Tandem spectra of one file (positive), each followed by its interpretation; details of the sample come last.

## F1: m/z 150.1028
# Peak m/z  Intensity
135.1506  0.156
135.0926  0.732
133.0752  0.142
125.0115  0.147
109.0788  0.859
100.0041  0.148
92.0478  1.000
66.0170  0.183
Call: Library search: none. Formula: undetermined. Precursor loses NH3 to 133.0752. Low-mass fragments fit 133.0752 C8H9N2+. Observed at 13.9 min.

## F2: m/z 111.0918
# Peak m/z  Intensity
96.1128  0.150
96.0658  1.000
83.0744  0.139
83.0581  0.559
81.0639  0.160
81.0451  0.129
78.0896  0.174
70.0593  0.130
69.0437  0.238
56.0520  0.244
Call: Ion formula C6H11N2+; adduct and structure open. Some main peaks are unassigned, so the spectrum may be mixed. Observed at 14.0 min.

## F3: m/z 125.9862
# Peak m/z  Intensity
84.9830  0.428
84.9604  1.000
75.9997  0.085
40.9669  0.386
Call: Reads as inorganic or metal-containing ion. Estimated probability 0.65. Observed at 14.0 min.

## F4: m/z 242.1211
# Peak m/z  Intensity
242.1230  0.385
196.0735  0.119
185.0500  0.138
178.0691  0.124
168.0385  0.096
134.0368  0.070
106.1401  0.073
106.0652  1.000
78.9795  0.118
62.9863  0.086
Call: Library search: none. Formula candidates: C12H20NO2S+ 0.15. Low-mass fragments fit 106.0652 C7H8N+. Observed at 14.0 min.

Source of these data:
Species: Mus musculus
This injection: method: Q-TOF positive mode, MS/MS, CSH column
Dataset: Metabolomics Workbench ST000321 - GNPS - Effects of LGG on current drinkers gut metabolism
